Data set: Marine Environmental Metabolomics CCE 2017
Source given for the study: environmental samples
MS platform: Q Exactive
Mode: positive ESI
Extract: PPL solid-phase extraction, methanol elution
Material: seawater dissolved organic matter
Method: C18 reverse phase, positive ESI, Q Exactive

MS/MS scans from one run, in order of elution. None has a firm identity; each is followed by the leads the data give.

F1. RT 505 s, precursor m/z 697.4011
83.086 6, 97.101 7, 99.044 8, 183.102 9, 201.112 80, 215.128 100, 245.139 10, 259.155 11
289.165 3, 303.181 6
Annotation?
Best ion formula, uncertain: C33H61O15+. Another ion of the same compound would help confirm this.
Peak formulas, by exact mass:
  m/z 303.181 C15H27O6+
  m/z 259.155 C13H23O5+
  m/z 245.139 C12H21O5+
  m/z 215.128 C11H19O4+
  m/z 201.112 C10H17O4+
  m/z 183.102 C10H15O3+
  m/z 99.044 C5H7O2+
  m/z 97.101 C7H13+
  m/z 83.086 C6H11+

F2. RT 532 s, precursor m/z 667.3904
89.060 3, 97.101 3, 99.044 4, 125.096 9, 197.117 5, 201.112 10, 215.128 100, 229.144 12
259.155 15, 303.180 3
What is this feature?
Tentative formulas, best first: C32H59O14+, score 0.79. Top candidate: [M+H]+ of C32H58O14. Assuming C32H59O14+: peaks explained: 259.155 C13H23O5+, 229.144 C12H21O4+, 215.128 C11H19O4+, 201.112 C10H17O4+, 197.117 C11H17O3+, 125.096 C8H13O+, 99.044 C5H7O2+. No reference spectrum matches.

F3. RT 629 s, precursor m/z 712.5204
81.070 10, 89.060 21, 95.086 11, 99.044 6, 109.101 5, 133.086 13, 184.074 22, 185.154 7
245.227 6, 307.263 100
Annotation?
Best ion formula, uncertain: C36H74NO12+.
Peak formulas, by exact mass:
  m/z 307.263 C20H35O2+
  m/z 245.227 C18H29+
  m/z 185.154 C11H21O2+
  m/z 184.074 C9H12O4+•
  m/z 133.086 C6H13O3+
  m/z 109.101 C8H13+
  m/z 99.044 C5H7O2+
  m/z 95.086 C7H11+
  m/z 89.060 C4H9O2+
  m/z 81.070 C6H9+
Possible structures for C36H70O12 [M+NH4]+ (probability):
  CCCCCCC(O)CC=CCCCCCCCC(=O)OCCOCCOCCOCCOCCOCCOCCOCCOCCO (in silico): 16%
  something else: 84%

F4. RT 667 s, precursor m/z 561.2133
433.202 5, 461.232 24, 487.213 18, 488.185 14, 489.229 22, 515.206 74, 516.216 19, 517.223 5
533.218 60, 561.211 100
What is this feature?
Best ion formula, uncertain: C33H29N4O5+.
Peak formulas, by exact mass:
  m/z 561.211 precursor
  m/z 533.218 C32H29N4O4+
  m/z 516.216 C32H28N4O3+•
  m/z 515.206 C32H27N4O3+
  m/z 489.229 C31H29N4O2+
  m/z 488.185 C32H26NO4+
  m/z 487.213 C31H27N4O2+
  m/z 461.232 C30H29N4O+

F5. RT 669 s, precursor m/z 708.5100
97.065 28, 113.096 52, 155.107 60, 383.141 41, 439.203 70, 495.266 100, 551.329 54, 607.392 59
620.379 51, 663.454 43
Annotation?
Neutral losses: C2H7N to 663.454. By mass alone: 155.107 C9H15O2+, 113.096 C7H13O+, 97.065 C6H9O+. Tentative formulas, best first: C46H66N3O3+, score 0.16. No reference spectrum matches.

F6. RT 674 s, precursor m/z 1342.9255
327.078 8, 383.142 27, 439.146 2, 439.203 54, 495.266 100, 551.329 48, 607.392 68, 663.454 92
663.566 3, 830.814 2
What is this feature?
Ion formula C84H130NO8P2+; adduct and structure open. Another ion of the same compound would help confirm this. Much of the strong signal is not assigned to this ion.

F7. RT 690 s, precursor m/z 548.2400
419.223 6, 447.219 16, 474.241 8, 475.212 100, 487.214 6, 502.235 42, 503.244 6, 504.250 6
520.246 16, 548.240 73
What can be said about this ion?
Neutral losses: CO to 520.246, CH2O2 to 502.235. Formula: undetermined. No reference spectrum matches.

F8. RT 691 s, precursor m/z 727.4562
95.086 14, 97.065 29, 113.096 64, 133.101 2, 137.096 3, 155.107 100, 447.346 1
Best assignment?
Tentative formulas, best first: C46H63O7+, score 0.70; C39H68O10P+, score 0.17. Top candidate: [M+H]+ of C46H62O7. Assuming C46H63O7+: main product ions: 155.107 C9H15O2+, 113.096 C7H13O+, 97.065 C6H9O+, 95.086 C7H11+. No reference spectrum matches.

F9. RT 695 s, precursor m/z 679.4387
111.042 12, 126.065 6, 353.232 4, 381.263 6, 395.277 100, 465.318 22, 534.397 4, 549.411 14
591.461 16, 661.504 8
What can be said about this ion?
Best ion formula, uncertain: C36H64NaO10+.
Peak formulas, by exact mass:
  m/z 549.411 C31H58NaO6+
  m/z 465.318 C25H46NaO6+
  m/z 395.277 C21H40NaO5+
  m/z 353.232 C20H33O5+
  m/z 111.042 C4H8NaO2+

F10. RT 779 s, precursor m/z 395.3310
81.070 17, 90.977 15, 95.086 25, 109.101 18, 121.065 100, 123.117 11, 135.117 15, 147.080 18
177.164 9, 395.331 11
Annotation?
Ion C28H43O+, likely [M+H]+ of C28H42O; structure open. Likely class: Steroids and steroid derivatives.
Peak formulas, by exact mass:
  m/z 395.331 precursor
  m/z 177.164 C13H21+
  m/z 147.080 C10H11O+
  m/z 135.117 C10H15+
  m/z 123.117 C9H15+
  m/z 121.065 C8H9O+
  m/z 109.101 C8H13+
  m/z 95.086 C7H11+
  m/z 81.070 C6H9+
Possible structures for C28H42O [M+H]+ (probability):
  24-methylenecholesta-1,4-dien-3-one, C=C(CCC(C)C1CCC2C3CCC4=CC(=O)C=CC4(C)C3CCC12C)C(C)C: 18%
  something else: 82%

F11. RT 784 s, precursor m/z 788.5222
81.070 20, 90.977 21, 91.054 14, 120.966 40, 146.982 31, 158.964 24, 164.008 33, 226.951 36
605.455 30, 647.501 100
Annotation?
Best ion formula, uncertain: C45H75NO8P+.
